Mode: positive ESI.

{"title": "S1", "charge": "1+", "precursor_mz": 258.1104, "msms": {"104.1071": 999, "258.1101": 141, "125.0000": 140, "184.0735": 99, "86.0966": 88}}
Ranked ion formulas (unconfirmed): C8H21NO6P+ (71% of fragment height); C10H21KNO4+ (77% of fragment height); C13H17NNaO3+ (80% of fragment height). Assuming C8H21NO6P+: main product ions: 184.0735 C5H15NO4P+, 125.0000 C2H6O4P+, 104.1071 C5H14NO+, 86.0966 C5H12N+. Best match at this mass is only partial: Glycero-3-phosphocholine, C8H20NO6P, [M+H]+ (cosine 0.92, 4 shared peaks). Observed at 0.4 min.

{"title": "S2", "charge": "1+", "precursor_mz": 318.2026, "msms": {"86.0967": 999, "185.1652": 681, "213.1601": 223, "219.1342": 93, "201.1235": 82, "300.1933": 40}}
[M+H]+ of C14H27N3O5; a weak lead is Ile-Ser-Val, CCC(C)C(N)C(=O)NC(CO)C(=O)NC(C(=O)O)C(C)C or something close to it. Observed at 0.5 min.
Fragment ions: 86.0967 C5H12N+ | 185.1652 C10H21N2O+ | 201.1235 C9H17N2O3+ | 213.1601 C11H21N2O2+ | 219.1342 C9H19N2O4+ (loss of C5H9NO) | 300.1933 C14H26N3O4+ (loss of H2O)

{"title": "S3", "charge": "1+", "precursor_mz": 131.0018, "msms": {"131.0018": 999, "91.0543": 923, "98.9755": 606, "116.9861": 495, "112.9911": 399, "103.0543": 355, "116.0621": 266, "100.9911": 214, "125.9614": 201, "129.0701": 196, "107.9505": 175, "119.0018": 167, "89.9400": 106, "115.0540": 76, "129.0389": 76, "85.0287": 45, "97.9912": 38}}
Neutral losses: H2O to 112.9911, CH2O to 100.9911, CH4O to 98.9755. Observed at 1.3 min.

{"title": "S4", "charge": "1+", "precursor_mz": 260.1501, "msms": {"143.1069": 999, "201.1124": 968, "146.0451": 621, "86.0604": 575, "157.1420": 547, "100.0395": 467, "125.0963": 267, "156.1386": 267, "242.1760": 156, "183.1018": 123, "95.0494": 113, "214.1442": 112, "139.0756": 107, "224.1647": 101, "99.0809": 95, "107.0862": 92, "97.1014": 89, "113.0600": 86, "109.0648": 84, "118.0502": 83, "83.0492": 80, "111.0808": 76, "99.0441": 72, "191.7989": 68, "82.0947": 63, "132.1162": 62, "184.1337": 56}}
C12H22NO5+; most likely C12H21NO5 as [M+H]+. No structure assigned. Class: Carboxylic acids and derivatives. This scan alone may not settle the call. Observed at 1.9 min.
Fragment ions: 83.0492 C5H7O+ | 86.0604 C4H8NO+ | 95.0494 C6H7O+ | 97.1014 C7H13+ | 99.0441 C5H7O2+ | 99.0809 C6H11O+ | 100.0395 C4H6NO2+ | 107.0862 C8H11+ | 109.0648 C7H9O+ | 111.0808 C7H11O+ | 113.0600 C6H9O2+ | 118.0502 C4H8NO3+ | 139.0756 C8H11O2+ | 143.1069 C8H15O2+ | 146.0451 C5H8NO4+ | 156.1386 C9H18NO+ | 183.1018 C10H15O3+ (loss of C2H7NO2) | 184.1337 C10H18NO2+ (loss of C2H4O3) | 201.1124 C10H17O4+ (loss of C2H5NO) | 214.1442 C11H20NO3+ (loss of CH2O2)

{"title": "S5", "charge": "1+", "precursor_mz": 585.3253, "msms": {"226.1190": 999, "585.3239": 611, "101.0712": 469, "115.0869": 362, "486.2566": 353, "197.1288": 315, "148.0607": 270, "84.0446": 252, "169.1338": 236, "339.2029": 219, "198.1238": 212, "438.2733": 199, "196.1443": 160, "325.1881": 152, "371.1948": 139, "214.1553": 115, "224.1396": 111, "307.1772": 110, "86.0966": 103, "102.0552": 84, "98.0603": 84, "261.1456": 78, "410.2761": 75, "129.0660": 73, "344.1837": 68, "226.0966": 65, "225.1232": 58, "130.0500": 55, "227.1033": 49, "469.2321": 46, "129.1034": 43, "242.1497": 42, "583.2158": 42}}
[M+H]+ of C26H44N6O9; a weak lead is CC(C)CC(NC(=O)C(CCC(N)=O)NC(=O)C1CCCN1C(=O)C(N)C(C)C)C(=O)NC(CCC(=O)O)C(=O)O or something close to it. Class: Polypeptides. Observed at 2.4 min.
Structure candidates for C26H44N6O9 [M+H]+, most likely first: CC(C)CC(NC(=O)C(CCC(N)=O)NC(=O)C1CCCN1C(=O)C(N)C(C)C)C(=O)NC(CCC(=O)O)C(=O)O 0.13 | none of these 0.87
Fragment ions: 84.0446 C4H6NO+ | 86.0966 C5H12N+ | 98.0603 C5H8NO+ | 101.0712 C4H9N2O+ | 102.0552 C4H8NO2+ | 115.0869 C5H11N2O+ | 129.0660 C5H9N2O2+ | 129.1034 C6H13N2O+ | 130.0500 C5H8NO3+ | 148.0607 C5H10NO4+ | 169.1338 C9H17N2O+ | 196.1443 C10H18N3O+ | 197.1288 C10H17N2O2+ | 198.1238 C9H16N3O2+ | 214.1553 C10H20N3O2+ | 224.1396 C11H18N3O2+ | 225.1232 C11H17N2O3+ | 226.1190 C10H16N3O3+ | 242.1497 C11H20N3O3+ | 325.1881 C15H25N4O4+ | 486.2566 C21H36N5O8+ (loss of C5H9NO) | 585.3239 C26H45N6O9+ (precursor)

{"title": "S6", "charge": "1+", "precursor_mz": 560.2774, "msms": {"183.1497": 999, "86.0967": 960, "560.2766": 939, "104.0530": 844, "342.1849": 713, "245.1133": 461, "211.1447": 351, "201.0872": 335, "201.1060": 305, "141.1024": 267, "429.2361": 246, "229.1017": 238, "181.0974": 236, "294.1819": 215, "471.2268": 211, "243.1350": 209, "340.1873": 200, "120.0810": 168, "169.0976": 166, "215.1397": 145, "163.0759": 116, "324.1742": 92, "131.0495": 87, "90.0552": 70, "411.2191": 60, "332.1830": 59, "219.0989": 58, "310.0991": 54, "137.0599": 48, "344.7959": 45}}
Low-mass fragments fit 169.0976 C8H13N2O2+, 141.1024 C7H13N2O+, 120.0810 C8H10N+, 90.0552 C3H8NO2+, 86.0967 C5H12N+. Often a marker: 120.0810 (phenylalanine immonium), 86.0967 (leucine or isoleucine immonium); isomers are possible. Observed at 2.5 min.

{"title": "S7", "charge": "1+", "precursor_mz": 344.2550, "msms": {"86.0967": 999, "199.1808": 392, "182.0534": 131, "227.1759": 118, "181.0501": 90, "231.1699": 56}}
[M+H]+ of C17H33N3O4; a weak lead is Leu-Ile-Val, CCC(C)C(NC(=O)C(N)CC(C)C)C(=O)NC(C(=O)O)C(C)C or something close to it. Observed at 2.6 min.
Structure candidates for C17H33N3O4 [M+H]+, most likely first: Ile-Ile-Val, CCC(C)C(N)C(=O)NC(C(=O)NC(C(=O)O)C(C)C)C(C)CC 0.18 | Leu-Ile-Val, CCC(C)C(NC(=O)C(N)CC(C)C)C(=O)NC(C(=O)O)C(C)C 0.07 | Ile-Leu-Val, CCC(C)C(N)C(=O)NC(CC(C)C)C(=O)NC(C(=O)O)C(C)C 0.07 | Leu-Leu-Val, CC(C)CC(N)C(=O)NC(CC(C)C)C(=O)NC(C(=O)O)C(C)C 0.05 | none of these 0.63
Fragment ions: 86.0967 C5H12N+ | 181.0501 C9H9O4+ | 199.1808 C11H23N2O+ | 227.1759 C12H23N2O2+ | 231.1699 C11H23N2O3+

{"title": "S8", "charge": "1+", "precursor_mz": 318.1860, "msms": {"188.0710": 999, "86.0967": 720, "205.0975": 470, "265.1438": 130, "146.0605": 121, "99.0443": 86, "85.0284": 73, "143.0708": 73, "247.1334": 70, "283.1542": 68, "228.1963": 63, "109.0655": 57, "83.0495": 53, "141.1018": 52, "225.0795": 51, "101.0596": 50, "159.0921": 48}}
Low-mass fragments fit 143.0708 C7H11O3+, 109.0655 C7H9O+, 99.0443 C5H7O2+, 86.0967 C5H12N+, 85.0284 C4H5O2+, 83.0495 C5H7O+. Often a marker: 86.0967 (leucine or isoleucine immonium); isomers are possible. Observed at 2.8 min.

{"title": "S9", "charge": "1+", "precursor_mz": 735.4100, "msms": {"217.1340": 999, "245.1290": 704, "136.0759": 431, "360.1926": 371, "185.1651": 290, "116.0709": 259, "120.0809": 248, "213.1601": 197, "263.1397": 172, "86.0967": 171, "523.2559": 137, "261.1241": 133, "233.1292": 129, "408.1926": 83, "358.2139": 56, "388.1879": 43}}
[M+H]+ of C39H54N6O8; a weak lead is CC(C)CC(N)C(=O)NC(C(=O)NC(Cc1ccc(O)cc1)C(=O)N1CCCC1C(=O)NC(Cc1ccccc1)C(=O)N1CCCC1C(=O)O)C(C)C or something close to it. Observed at 3.5 min.
Structure candidates for C39H54N6O8 [M+H]+, most likely first: CC(C)CC(N)C(=O)NC(C(=O)NC(Cc1ccc(O)cc1)C(=O)N1CCCC1C(=O)NC(Cc1ccccc1)C(=O)N1CCCC1C(=O)O)C(C)C 0.51 | none of these 0.49
Fragment ions: 86.0967 C5H12N+ | 116.0709 C5H10NO2+ | 120.0809 C8H10N+ | 136.0759 C8H10NO+ | 185.1651 C10H21N2O+ | 213.1601 C11H21N2O2+ | 217.1340 C13H17N2O+ | 233.1292 C13H17N2O2+ | 245.1290 C14H17N2O2+ | 261.1241 C14H17N2O3+ | 263.1397 C14H19N2O3+ | 358.2139 C20H28N3O3+ | 360.1926 C19H26N3O4+ | 388.1879 C20H26N3O5+ | 408.1926 C23H26N3O4+ | 523.2559 C28H35N4O6+

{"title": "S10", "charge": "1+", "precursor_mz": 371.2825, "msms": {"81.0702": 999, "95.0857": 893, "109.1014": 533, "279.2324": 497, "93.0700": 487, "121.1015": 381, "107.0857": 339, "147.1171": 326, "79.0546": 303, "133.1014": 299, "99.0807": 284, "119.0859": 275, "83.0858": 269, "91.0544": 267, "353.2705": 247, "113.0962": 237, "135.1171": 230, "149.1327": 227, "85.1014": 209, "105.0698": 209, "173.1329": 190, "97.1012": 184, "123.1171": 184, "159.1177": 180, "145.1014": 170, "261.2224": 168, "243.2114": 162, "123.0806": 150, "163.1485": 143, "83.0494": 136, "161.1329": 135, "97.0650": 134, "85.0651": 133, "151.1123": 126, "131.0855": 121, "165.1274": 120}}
Low-mass fragments fit 163.1485 C12H19+, 161.1329 C12H17+, 159.1177 C12H15+, 151.1123 C10H15O+, 149.1327 C11H17+, 147.1171 C11H15+, 145.1014 C11H13+, 135.1171 C10H15+, 133.1014 C10H13+, 131.0855 C10H11+, 123.1171 C9H15+, 123.0806 C8H11O+, 119.0859 C9H11+, 113.0962 C7H13O+, 109.1014 C8H13+, 107.0857 C8H11+, 105.0698 C8H9+, 99.0807 C6H11O+, 97.1012 C7H13+, 97.0650 C6H9O+, 95.0857 C7H11+, 93.0700 C7H9+, 91.0544 C7H7+, 85.1014 C6H13+, 85.0651 C5H9O+, 83.0858 C6H11+, 83.0494 C5H7O+, 81.0702 C6H9+, 79.0546 C6H7+. Often a marker: 91.0544 (benzyl or tropylium); isomers are possible. Ranked ion formulas (unconfirmed): C22H35N4O+ (100% of fragment height). Observed at 4.9 min.

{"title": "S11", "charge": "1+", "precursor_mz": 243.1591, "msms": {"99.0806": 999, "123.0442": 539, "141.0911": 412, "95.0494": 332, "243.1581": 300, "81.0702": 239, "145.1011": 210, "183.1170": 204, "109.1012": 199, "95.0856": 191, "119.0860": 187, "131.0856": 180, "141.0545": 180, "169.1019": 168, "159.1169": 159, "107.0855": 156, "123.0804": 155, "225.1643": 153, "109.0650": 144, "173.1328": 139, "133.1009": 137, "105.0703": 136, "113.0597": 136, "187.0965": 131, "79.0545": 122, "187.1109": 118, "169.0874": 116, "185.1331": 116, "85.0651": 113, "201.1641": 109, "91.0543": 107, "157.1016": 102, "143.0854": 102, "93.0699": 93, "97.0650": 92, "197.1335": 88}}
Tentative composition C13H23O4+. Observed at 4.9 min.
Fragment ions: 79.0545 C6H7+ | 81.0702 C6H9+ | 85.0651 C5H9O+ | 91.0543 C7H7+ | 93.0699 C7H9+ | 95.0494 C6H7O+ | 95.0856 C7H11+ | 97.0650 C6H9O+ | 99.0806 C6H11O+ | 105.0703 C8H9+ | 107.0855 C8H11+ | 109.0650 C7H9O+ | 109.1012 C8H13+ | 113.0597 C6H9O2+ | 119.0860 C9H11+ | 123.0442 C7H7O2+ | 123.0804 C8H11O+ | 131.0856 C10H11+ | 133.1009 C10H13+ | 141.0545 C7H9O3+ | 141.0911 C8H13O2+ | 143.0854 C11H11+ | 145.1011 C11H13+ (loss of C2H10O4) | 157.1016 C12H13+ (loss of CH10O4) | 159.1169 C12H15+ (loss of CH8O4) | 187.0965 C9H15O4+ (loss of C4H8) | 243.1581 C13H23O4+ (precursor)

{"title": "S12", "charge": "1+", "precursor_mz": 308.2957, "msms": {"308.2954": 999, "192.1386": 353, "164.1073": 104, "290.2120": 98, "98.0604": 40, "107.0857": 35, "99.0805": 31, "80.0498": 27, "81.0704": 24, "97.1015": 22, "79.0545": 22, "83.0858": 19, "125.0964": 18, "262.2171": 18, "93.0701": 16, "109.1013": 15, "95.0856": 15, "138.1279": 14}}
Low-mass fragments fit 107.0857 C8H11+, 99.0805 C6H11O+, 98.0604 C5H8NO+, 97.1015 C7H13+, 83.0858 C6H11+, 81.0704 C6H9+, 80.0498 C5H6N+, 79.0545 C6H7+. Observed at 5.6 min.

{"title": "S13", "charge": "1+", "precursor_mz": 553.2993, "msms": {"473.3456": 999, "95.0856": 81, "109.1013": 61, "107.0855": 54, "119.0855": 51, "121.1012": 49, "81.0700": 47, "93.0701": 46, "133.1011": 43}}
C24H50NaO10S+; most likely C24H50O10S as [M+Na]+. No structure assigned. Another ion of the same compound would help confirm this. Observed at 6.1 min.
Fragment ions: 81.0700 C6H9+ | 93.0701 C7H9+ | 95.0856 C7H11+ | 107.0855 C8H11+ | 109.1013 C8H13+ | 119.0855 C9H11+ | 133.1011 C10H13+ | 473.3456 C24H50NaO7+ (loss of SO3)

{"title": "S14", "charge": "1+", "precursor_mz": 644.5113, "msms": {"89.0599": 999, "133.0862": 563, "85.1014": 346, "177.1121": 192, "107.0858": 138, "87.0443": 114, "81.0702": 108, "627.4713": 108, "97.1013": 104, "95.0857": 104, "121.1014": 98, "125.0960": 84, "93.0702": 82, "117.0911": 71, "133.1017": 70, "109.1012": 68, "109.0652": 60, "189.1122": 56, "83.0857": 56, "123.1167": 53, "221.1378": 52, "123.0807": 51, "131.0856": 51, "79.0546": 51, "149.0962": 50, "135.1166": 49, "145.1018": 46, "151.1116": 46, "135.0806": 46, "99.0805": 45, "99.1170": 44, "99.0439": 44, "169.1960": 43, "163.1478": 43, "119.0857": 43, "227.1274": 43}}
Tentative composition C36H70NO8+. Observed at 6.3 min.
Fragment ions: 79.0546 C6H7+ | 81.0702 C6H9+ | 83.0857 C6H11+ | 85.1014 C6H13+ | 87.0443 C4H7O2+ | 93.0702 C7H9+ | 95.0857 C7H11+ | 97.1013 C7H13+ | 99.0439 C5H7O2+ | 99.0805 C6H11O+ | 99.1170 C7H15+ | 107.0858 C8H11+ | 109.0652 C7H9O+ | 109.1012 C8H13+ | 117.0911 C6H13O2+ | 119.0857 C9H11+ | 123.0807 C8H11O+ | 123.1167 C9H15+ | 131.0856 C10H11+ | 133.1017 C10H13+ | 135.1166 C10H15+ | 145.1018 C11H13+ | 149.0962 C10H13O+ | 151.1116 C10H15O+ | 163.1478 C12H19+ | 169.1960 C12H25+ | 189.1122 C9H17O4+ | 227.1274 C12H19O4+

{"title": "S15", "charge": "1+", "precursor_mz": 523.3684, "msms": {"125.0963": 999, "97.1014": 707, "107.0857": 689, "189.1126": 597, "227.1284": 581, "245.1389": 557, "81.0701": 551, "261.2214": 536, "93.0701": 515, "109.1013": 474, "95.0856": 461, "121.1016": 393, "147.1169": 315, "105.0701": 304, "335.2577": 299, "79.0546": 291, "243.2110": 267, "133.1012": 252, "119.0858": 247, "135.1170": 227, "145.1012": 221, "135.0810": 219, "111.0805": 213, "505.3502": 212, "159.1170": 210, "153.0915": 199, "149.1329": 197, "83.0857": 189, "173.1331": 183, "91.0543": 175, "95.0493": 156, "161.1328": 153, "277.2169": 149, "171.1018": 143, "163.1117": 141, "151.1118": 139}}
Low-mass fragments fit 173.1331 C13H17+, 171.1018 C9H15O3+, 161.1328 C12H17+, 159.1170 C12H15+, 149.1329 C11H17+, 147.1169 C11H15+, 145.1012 C11H13+, 135.1170 C10H15+, 133.1012 C10H13+, 119.0858 C9H11+, 109.1013 C8H13+, 107.0857 C8H11+, 105.0701 C8H9+, 97.1014 C7H13+, 95.0856 C7H11+, 95.0493 C6H7O+, 93.0701 C7H9+, 91.0543 C7H7+, 83.0857 C6H11+, 81.0701 C6H9+, 79.0546 C6H7+. Often a marker: 91.0543 (benzyl or tropylium); isomers are possible. Ranked ion formulas (unconfirmed): C27H55O7S+ (96% of fragment height). Observed at 6.3 min.

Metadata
Source given for the study: Homo sapiens
Instrument: Q Exactive
Extract: ethanol
Material: surface swab
Setting: house
Data set: Homechem LCMS data
